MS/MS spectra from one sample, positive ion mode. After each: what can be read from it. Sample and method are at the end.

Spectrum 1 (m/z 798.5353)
strong (>30%): 125.096 [C8H13O+] 107.086 [C8H11+] 185.117 [C10H17O3+] 149.096 [C10H13O+] 153.091 [C9H13O2+]
medium (5-30%): 123.081 [C8H11O+] 135.080 [C9H11O+] 167.106 [C10H15O2+] 247.169 [C16H23O2+] 671.451 [C40H63O8+] 81.070 [C6H9+] 503.336 [C30H47O6+] 109.101 [C8H13+] 93.070 [C7H9+] 109.065 [C7H9O+] 95.086 [C7H11+] 653.441 [C40H61O7+] 731.473 [C42H67O10+ (CH9NO2 lost)] 177.127 [C12H17O+] 159.117 [C12H15+] 121.101 [C9H13+] 237.148 [C14H21O3+]
-> [M+NH4]+ of C43H72O12; a weak lead is COC(=O)C(C)C1OC(CC2CC(OC)C(C)C3(O2)OC(C)(C2CCC(C)(C4OC(C5OC(O)(COC(C)=O)C(C)CC5C)CC4C)O2)CC3C)CCC1C or something close to it. Estimated probability 0.52. Elutes at 15.1 min.
Structure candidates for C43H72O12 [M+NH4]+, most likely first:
COC(=O)C(C)C1OC(CC2CC(OC)C(C)C3(O2)OC(C)(C2CCC(C)(C4OC(C5OC(O)(COC(C)=O)C(C)CC5C)CC4C)O2)CC3C)CCC1C: 0.22
COC1CC(CC2CCC(C)C(C(C)C(=O)O)O2)OC2(OC(C)(C3CCC(C)(C4OC(C5OC(COC(C)=O)(OC)C(C)CC5C)CC4C)O3)CC2C)C1C (in silico): 0.03
none of these: 0.75

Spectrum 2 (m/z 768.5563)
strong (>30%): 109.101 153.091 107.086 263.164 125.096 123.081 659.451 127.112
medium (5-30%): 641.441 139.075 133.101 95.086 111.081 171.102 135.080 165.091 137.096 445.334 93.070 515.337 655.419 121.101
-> By mass alone: 171.102 C9H15O3+, 137.096 C9H13O+, 135.080 C9H11O+, 133.101 C10H13+, 127.112 C8H15O+, 125.096 C8H13O+, 123.081 C8H11O+, 121.101 C9H13+, 111.081 C7H11O+, 109.101 C8H13+, 107.086 C8H11+, 95.086 C7H11+, 93.070 C7H9+. Elutes at 15.2 min.

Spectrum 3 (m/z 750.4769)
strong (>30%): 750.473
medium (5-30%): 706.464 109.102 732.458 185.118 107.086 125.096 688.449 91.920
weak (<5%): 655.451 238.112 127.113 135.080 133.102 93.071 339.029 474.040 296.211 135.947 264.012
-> By mass alone: 135.080 C9H11O+, 133.102 C10H13+, 125.096 C8H13O+, 109.102 C8H13+, 107.086 C8H11+. Elutes at 14.9 min.

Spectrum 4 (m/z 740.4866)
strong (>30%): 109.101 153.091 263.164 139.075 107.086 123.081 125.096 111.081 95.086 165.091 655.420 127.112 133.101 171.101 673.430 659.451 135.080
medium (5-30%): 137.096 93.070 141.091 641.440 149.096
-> Ranked ion formulas (unconfirmed): C40H71NO9P+ 0.80. The first would be C40H70NO9P as [M+H]+. If C40H71NO9P+: peaks explained: 263.164 C16H23O3+, 171.101 C9H15O3+, 165.091 C10H13O2+, 153.091 C9H13O2+, 149.096 C10H13O+, 141.091 C8H13O2+, 139.075 C8H11O2+, 137.096 C9H13O+, 135.080 C9H11O+, 133.101 C10H13+, 127.112 C8H15O+, 125.096 C8H13O+, 123.081 C8H11O+, 111.081 C7H11O+, 109.101 C8H13+, 107.086 C8H11+, 95.086 C7H11+, 93.070 C7H9+. Elutes at 15.1 min.

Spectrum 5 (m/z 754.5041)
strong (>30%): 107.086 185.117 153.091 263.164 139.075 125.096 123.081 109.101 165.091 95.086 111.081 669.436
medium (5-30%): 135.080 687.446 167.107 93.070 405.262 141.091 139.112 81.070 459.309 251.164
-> By mass alone: 141.091 C8H13O2+, 139.112 C9H15O+, 135.080 C9H11O+, 125.096 C8H13O+, 123.081 C8H11O+, 111.081 C7H11O+, 109.101 C8H13+, 107.086 C8H11+, 95.086 C7H11+, 93.070 C7H9+, 81.070 C6H9+. Ranked ion formulas (unconfirmed): C48H68NO6+ 0.47. Elutes at 14.8 min.

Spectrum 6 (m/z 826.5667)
strong (>30%): 107.086 [C8H11+] 125.096 [C8H13O+] 185.117 [C10H17O3+] 149.096 [C10H13O+] 153.091 [C9H13O2+]
medium (5-30%): 123.081 [C8H11O+] 135.080 [C9H11O+] 167.107 [C10H15O2+] 247.169 [C16H23O2+] 671.451 653.438 81.071 [C6H9+] 109.102 [C8H13+] 503.337 [C30H47O6+] 93.070 [C7H9+] 109.065 [C7H9O+] 95.086 [C7H11+] 529.352 121.101 [C9H13+] 111.081 [C7H11O+] 731.475 [C42H67O10+ (C3H13NO2 lost)] 159.117 [C12H15+]
-> [M+NH4]+ of C45H76O12; a weak lead is COC1CC(CC2CCC(C)C(C(C)C(=O)O)O2)OC2(OC(C)(C3CCC(C)(C4OC(C5OC(COC(=O)C(C)C)(OC)C(C)CC5C)CC4C)O3)CC2C)C1C or something close to it. Estimated probability 0.51. Elutes at 15.1 min.
Structure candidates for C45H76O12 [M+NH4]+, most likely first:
COC1CC(CC2CCC(C)C(C(C)C(=O)O)O2)OC2(OC(C)(C3CCC(C)(C4OC(C5OC(COC(=O)C(C)C)(OC)C(C)CC5C)CC4C)O3)CC2C)C1C: 0.18
COC(=O)C(C)C1OC(CC2CC(OC)C(C)C3(O2)OC(C)(C2CCC(C)(C4OC(C5OC(O)(COC(=O)C(C)C)C(C)CC5C)CC4C)O2)CC3C)CCC1C (in silico): 0.03
none of these: 0.79

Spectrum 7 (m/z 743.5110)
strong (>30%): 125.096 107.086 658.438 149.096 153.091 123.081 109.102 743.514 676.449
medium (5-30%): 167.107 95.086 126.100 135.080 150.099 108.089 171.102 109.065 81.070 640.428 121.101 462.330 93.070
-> By mass alone: 171.102 C9H15O3+, 149.096 C10H13O+, 135.080 C9H11O+, 125.096 C8H13O+, 123.081 C8H11O+, 121.101 C9H13+, 109.102 C8H13+, 109.065 C7H9O+, 107.086 C8H11+, 95.086 C7H11+, 93.070 C7H9+, 81.070 C6H9+. Elutes at 15.1 min.

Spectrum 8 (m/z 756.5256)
strong (>30%): 125.096 [C8H13O+] 107.086 [C8H11+] 149.096 [C10H13O+] 657.436 [C39H61O8+ (C2H13NO3 lost)] 153.091 [C9H13O2+] 123.081 [C8H11O+] 167.107 [C10H15O2+]
medium (5-30%): 675.446 [C39H63O9+ (C2H11NO2 lost)] 461.326 [C28H45O5+] 265.180 [C16H25O3+] 135.080 [C9H11O+] 171.102 [C9H15O3+] 109.101 [C8H13+] 121.101 [C9H13+] 95.086 [C7H11+] 639.425 [C39H59O7+] 109.065 [C7H9O+] 449.289 [C26H41O6+] 93.070 [C7H9+] 247.169 [C16H23O2+] 137.096 [C9H13O+] 133.101 [C10H13+]
-> [M+NH4]+ of C41H70O11; a weak lead is COCC1(O)OC(C2CC(C)C(C3(C)CCC(C4(C)CC(C)C5(OC(CC6CCC(C)C(C(C)C(=O)O)O6)CC(OC)C5C)O4)O3)O2)C(C)CC1C or something close to it. Estimated probability 0.52. Elutes at 15.2 min.

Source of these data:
MS platform: Q Exactive
This injection: run type: medium control; medium: modified MYM agar; extract: ethyl acetate
Title: Streptomyces scabiei 87.22 MYMm/YMSm/OBA positive and negative ionization mode
